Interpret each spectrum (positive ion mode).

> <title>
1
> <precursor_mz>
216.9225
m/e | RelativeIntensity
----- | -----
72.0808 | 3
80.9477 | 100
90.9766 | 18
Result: Likely salt cluster ion: C2O2ClF3Na3+. Confidence 0.97. Retention 494 s. Energy setting: 50.

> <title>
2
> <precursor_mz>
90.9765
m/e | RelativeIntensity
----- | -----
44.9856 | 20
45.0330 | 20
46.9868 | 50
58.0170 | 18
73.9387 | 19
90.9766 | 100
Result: Reads as inorganic or metal-containing ion. Confidence 0.65. Retention 494 s. Energy setting: 50.

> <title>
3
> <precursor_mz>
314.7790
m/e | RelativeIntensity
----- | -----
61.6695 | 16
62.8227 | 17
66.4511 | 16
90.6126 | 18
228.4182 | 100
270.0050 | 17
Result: Reads as inorganic or metal-containing ion. A better scan would help confirm this. Confidence 0.78. Retention 494 s. Energy setting: 50.

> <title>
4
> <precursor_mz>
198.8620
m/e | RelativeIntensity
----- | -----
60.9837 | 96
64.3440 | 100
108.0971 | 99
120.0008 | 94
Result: Reads as inorganic or metal-containing ion. A better scan would help confirm this. Confidence 0.78. Retention 494 s. Energy setting: 50.

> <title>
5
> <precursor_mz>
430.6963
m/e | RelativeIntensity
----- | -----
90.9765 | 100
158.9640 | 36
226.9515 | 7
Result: Reads as inorganic or metal-containing ion. Confidence 0.80. Retention 495 s. Energy setting: 50.

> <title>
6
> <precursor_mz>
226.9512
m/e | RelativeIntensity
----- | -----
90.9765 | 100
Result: Reads as inorganic or metal-containing ion. Confidence 0.65. Retention 495 s. Energy setting: 50.

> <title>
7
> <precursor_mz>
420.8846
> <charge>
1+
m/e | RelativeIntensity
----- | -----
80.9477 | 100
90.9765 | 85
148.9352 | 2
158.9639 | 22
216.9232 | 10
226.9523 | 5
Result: Reads as inorganic or metal-containing ion. Confidence 0.80. Retention 495 s. Energy setting: 50.

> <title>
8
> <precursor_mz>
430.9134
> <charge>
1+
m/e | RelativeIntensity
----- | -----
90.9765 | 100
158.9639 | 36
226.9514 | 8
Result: Likely salt cluster ion: C6H6O12Na7+. Confidence 0.84. Retention 495 s. Energy setting: 50.

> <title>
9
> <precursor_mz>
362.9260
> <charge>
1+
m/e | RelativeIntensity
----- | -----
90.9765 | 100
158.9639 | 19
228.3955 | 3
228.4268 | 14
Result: Likely salt cluster ion: C5H5O10Na6+. A better scan would help confirm this. Confidence 0.87. Retention 495 s. Energy setting: 50.

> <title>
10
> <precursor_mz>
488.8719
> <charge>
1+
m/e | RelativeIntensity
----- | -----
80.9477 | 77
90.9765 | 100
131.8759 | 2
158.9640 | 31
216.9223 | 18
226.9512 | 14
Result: Reads as inorganic or metal-containing ion. Confidence 0.80. Retention 495 s. Energy setting: 50.

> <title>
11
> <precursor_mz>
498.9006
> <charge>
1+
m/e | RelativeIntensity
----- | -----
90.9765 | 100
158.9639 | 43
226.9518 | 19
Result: Likely salt cluster ion: C7H3O10F6Na6+. Confidence 0.96. Retention 495 s. Energy setting: 50.

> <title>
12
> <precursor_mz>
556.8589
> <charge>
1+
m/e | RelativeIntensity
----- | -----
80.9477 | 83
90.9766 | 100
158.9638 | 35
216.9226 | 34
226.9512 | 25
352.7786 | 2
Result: Reads as inorganic or metal-containing ion. Confidence 0.80. Retention 495 s. Energy setting: 50.

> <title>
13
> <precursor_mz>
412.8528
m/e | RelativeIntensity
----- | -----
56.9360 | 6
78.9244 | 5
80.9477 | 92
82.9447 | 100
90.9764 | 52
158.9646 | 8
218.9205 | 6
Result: Reads as inorganic or metal-containing ion. A better scan would help confirm this. Confidence 0.78. Retention 496 s. Energy setting: 50.

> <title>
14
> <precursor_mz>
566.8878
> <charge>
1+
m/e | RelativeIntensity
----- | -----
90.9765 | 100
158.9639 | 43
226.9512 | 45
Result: Reads as inorganic or metal-containing ion. Confidence 0.80. Retention 496 s. Energy setting: 50.

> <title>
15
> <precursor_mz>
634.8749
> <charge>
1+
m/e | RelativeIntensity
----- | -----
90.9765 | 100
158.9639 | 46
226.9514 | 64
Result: Reads as inorganic or metal-containing ion. Confidence 0.80. Retention 496 s. Energy setting: 50.

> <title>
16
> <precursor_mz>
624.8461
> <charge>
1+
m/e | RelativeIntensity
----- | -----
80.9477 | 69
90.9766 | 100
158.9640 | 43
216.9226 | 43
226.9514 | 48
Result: Reads as inorganic or metal-containing ion. Confidence 0.80. Retention 496 s. Energy setting: 50.

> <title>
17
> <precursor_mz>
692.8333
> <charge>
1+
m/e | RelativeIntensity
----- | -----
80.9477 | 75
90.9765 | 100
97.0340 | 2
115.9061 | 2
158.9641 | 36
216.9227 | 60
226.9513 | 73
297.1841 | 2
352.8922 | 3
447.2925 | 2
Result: Reads as inorganic or metal-containing ion. Confidence 0.80. Retention 496 s. Energy setting: 50.

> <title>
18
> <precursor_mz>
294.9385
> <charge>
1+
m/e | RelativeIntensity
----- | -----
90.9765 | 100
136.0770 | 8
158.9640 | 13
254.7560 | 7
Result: Reads as inorganic or metal-containing ion. Confidence 0.65. Retention 496 s. Energy setting: 50.

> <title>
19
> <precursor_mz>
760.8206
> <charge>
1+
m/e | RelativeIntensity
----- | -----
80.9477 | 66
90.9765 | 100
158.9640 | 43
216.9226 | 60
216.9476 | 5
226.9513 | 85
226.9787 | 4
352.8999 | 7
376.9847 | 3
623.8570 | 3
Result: Likely salt cluster ion: C10H10O20ClNa12+. Confidence 0.89. Retention 496 s. Energy setting: 50.

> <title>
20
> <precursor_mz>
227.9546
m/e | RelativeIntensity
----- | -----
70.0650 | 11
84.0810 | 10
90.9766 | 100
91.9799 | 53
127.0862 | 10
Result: No confident match or formula. Retention 496 s. Energy setting: 50.

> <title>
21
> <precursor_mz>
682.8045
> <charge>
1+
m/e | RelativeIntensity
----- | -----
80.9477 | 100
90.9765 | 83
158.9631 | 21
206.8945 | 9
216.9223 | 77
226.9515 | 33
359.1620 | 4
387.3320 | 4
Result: Reads as inorganic or metal-containing ion. Confidence 0.80. Retention 496 s. Energy setting: 50.

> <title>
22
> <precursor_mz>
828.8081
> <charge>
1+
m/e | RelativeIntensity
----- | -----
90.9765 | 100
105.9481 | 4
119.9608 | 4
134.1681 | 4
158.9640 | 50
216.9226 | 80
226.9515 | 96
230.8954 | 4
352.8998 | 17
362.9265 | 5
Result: Likely salt cluster ion: C11H11O22ClNa13+. Confidence 0.81. Retention 496 s. Energy setting: 50.

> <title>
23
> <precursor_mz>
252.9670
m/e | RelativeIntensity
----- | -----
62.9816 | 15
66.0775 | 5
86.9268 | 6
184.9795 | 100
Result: Reads as inorganic or metal-containing ion. Confidence 0.65. Retention 496 s. Energy setting: 50.

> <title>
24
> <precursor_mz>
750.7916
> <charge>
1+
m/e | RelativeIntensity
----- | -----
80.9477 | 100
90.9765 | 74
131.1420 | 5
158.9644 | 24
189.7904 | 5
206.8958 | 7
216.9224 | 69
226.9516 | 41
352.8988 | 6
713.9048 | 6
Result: Likely salt cluster ion: C9H9O18Cl2Na12+. Confidence 0.92. Retention 497 s. Energy setting: 50.

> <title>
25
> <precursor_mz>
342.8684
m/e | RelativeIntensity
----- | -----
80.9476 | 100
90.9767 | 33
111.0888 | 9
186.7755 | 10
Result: Reads as inorganic or metal-containing ion. Confidence 0.65. Retention 497 s. Energy setting: 50.

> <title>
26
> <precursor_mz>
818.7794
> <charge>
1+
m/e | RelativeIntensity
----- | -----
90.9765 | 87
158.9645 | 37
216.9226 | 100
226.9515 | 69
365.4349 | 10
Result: Likely salt cluster ion: C10H10O20Cl2Na13+. Confidence 0.88. Retention 497 s. Energy setting: 50.

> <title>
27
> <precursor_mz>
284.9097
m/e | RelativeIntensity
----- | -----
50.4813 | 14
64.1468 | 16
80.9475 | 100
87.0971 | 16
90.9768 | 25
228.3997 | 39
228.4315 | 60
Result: Likely salt cluster ion: C3H3O6ClNa5+. Confidence 0.95. Retention 497 s. Energy setting: 50.

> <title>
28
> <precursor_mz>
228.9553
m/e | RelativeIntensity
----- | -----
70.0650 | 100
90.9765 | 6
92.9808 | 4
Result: Reads as inorganic or metal-containing ion. A better scan would help confirm this. Confidence 0.78. The spectrum may be mixed. Retention 498 s. Energy setting: 50.

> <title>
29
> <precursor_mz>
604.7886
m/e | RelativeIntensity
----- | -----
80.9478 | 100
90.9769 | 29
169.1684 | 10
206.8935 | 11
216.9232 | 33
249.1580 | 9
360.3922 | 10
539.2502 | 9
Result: Reads as inorganic or metal-containing ion. Confidence 0.80. Retention 498 s. Energy setting: 50.

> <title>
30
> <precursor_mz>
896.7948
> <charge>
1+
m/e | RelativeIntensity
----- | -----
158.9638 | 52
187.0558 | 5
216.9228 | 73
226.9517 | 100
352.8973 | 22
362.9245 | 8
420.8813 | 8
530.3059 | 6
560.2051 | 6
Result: Likely salt cluster ion: C12H12O24ClNa14+. Confidence 0.86. Retention 498 s. Energy setting: 50.

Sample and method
Species: Escherichia coli
Instrument: Thermo Orbitrap Exploris 240
Strain: clinical isolate
Treatment: untreated growth control
Time: 2 h
Material: culture supernatant
Dataset: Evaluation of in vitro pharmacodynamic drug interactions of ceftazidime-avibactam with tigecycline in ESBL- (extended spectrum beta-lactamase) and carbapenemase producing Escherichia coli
